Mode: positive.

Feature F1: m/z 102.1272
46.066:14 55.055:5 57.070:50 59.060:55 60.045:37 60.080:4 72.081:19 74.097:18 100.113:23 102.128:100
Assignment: Likely formula C6H15N ([M+H]+, ion C6H16N+). RT 907 s.

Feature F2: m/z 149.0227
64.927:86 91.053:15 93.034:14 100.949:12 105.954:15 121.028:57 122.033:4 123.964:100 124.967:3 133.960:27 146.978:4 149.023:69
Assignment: Ion formula C8H5O3+; adduct and structure open. Some main peaks are unassigned, so the spectrum may be mixed. RT 922 s.

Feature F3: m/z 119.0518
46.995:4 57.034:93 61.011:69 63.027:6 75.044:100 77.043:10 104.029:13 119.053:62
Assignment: Ion formula C5H11OS+; adduct and structure open. Likely class: Organooxygen compounds. Confidence 0.98. RT 882 s.
Fragment ions: 57.034 = C3H5O+ (loss of C2H6S); 61.011 = C2H5S+ (loss of C3H6O); 63.027 = C2H7S+ (loss of C3H4O); 77.043 = C3H9S+ (loss of C2H2O); 119.053 = precursor

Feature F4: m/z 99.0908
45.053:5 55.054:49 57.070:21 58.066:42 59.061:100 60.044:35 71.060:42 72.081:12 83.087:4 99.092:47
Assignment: Ion formula C5H11N2+; adduct and structure open. A better scan would help confirm this. Confidence 0.96. RT 934 s.
Fragment ions: 55.054 = C4H7+ (loss of CH4N2); 57.070 = C4H9+ (loss of CH2N2); 58.066 = C3H8N+ (loss of C2H3N); 59.061 = C2H7N2+ (loss of C3H4); 71.060 = C3H7N2+ (loss of C2H4); 72.081 = C4H10N+ (loss of HCN); 99.092 = precursor

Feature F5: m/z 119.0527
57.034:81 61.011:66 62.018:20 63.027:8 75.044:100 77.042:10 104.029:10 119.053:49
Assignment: Likely formula C5H10OS ([M+H]+, ion C5H11OS+). Confidence 0.86. RT 883 s.
Fragment ions: 57.034 = C3H5O+ (loss of C2H6S); 61.011 = C2H5S+ (loss of C3H6O); 63.027 = C2H7S+ (loss of C3H4O); 77.042 = C3H9S+ (loss of C2H2O); 119.053 = precursor

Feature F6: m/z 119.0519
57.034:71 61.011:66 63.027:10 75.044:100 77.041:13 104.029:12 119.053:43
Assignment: Ion formula C5H11OS+; adduct and structure open. Confidence 0.98. RT 864 s.
Fragment ions: 57.034 = C3H5O+ (loss of C2H6S); 61.011 = C2H5S+ (loss of C3H6O); 63.027 = C2H7S+ (loss of C3H4O); 77.041 = C3H9S+ (loss of C2H2O); 119.053 = precursor

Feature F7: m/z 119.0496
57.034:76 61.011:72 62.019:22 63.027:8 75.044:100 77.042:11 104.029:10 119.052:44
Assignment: Likely formula C5H10OS ([M+H]+, ion C5H11OS+). Confidence 0.86. RT 854 s.
Fragment ions: 57.034 = C3H5O+ (loss of C2H6S); 61.011 = C2H5S+ (loss of C3H6O); 63.027 = C2H7S+ (loss of C3H4O); 77.042 = C3H9S+ (loss of C2H2O); 119.052 = precursor

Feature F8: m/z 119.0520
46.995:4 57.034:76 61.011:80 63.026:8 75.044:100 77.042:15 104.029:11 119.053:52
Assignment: Ion formula C5H11OS+; adduct and structure open. Confidence 0.98. RT 879 s.
Fragment ions: 57.034 = C3H5O+ (loss of C2H6S); 61.011 = C2H5S+ (loss of C3H6O); 63.026 = C2H7S+ (loss of C3H4O); 77.042 = C3H9S+ (loss of C2H2O); 119.053 = precursor

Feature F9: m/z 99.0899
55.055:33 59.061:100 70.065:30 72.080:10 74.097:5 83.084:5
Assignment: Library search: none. Formula: undetermined. Low-mass fragments fit 72.080 C4H10N+, 70.065 C4H8N+. RT 861 s.

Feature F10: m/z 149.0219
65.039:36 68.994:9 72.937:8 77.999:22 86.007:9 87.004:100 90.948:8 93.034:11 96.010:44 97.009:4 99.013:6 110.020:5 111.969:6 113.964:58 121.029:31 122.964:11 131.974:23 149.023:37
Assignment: Tentative composition C8H5O3+. Some main peaks are unassigned, so the spectrum may be mixed. RT 949 s.

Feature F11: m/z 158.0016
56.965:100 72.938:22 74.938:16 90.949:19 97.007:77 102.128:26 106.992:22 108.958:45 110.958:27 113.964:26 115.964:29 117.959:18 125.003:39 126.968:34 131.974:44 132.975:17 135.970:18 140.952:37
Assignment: Reads as inorganic or metal-containing ion. Confidence 0.80. RT 957 s.

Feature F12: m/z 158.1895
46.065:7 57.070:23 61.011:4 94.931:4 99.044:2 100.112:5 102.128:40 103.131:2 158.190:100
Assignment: Likely formula C10H23N ([M+H]+, ion C10H24N+). Likely class: Organonitrogen compounds. Confidence 0.89. RT 843 s.
Ranked candidates for C10H23N [M+H]+: N-butyl-N-ethylbutan-1-amine, CCCCN(CC)CCCC (0.08); N,N-dipropylbutan-1-amine, CCCCN(CCC)CCC (0.06); none of these (0.86)
Fragment ions: 46.065 = C2H8N+ (loss of C8H16); 57.070 = C4H9+ (loss of C6H15N); 100.112 = C6H14N+ (loss of C4H10); 102.128 = C6H16N+ (loss of C4H8); 158.190 = precursor

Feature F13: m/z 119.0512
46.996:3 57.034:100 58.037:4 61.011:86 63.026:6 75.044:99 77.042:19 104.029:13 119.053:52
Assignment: Likely dimethyl(2-oxopropyl)sulfanium, CC(=O)C[S+](C)C (C5H11OS, [M]+). Confidence 0.75. RT 865 s.
Ranked candidates for C5H11OS [M]+: dimethyl(2-oxopropyl)sulfanium, CC(=O)C[S+](C)C (0.75); none of these (0.25)
Fragment ions: 57.034 = C3H5O+ (loss of C2H6S); 61.011 = C2H5S+ (loss of C3H6O); 63.026 = C2H7S+ (loss of C3H4O); 77.042 = C3H9S+ (loss of C2H2O); 119.053 = precursor

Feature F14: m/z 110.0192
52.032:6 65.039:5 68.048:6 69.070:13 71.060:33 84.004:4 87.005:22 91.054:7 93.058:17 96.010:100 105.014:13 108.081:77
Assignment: Probably not a sample metabolite as such: magnesium adduct ion, MgC2H4N3O+. A better scan would help confirm this. Confidence 0.90. RT 952 s.

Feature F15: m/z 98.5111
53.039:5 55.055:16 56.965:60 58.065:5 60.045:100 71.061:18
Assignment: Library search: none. Formula: undetermined. RT 946 s.

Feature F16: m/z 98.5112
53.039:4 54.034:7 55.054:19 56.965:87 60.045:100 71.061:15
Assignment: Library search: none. Formula: undetermined. RT 944 s.

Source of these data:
Sample origin: Taonia atomaria
Instrument: LCMS-qTOF
Preparation in this study: Algal surface extracted for 5 seconds with methanol; analysed by LC-qTOF mass spectrometry.
Run details: extract: methanol, 5 s surface rinse; material: algal surface extract
Data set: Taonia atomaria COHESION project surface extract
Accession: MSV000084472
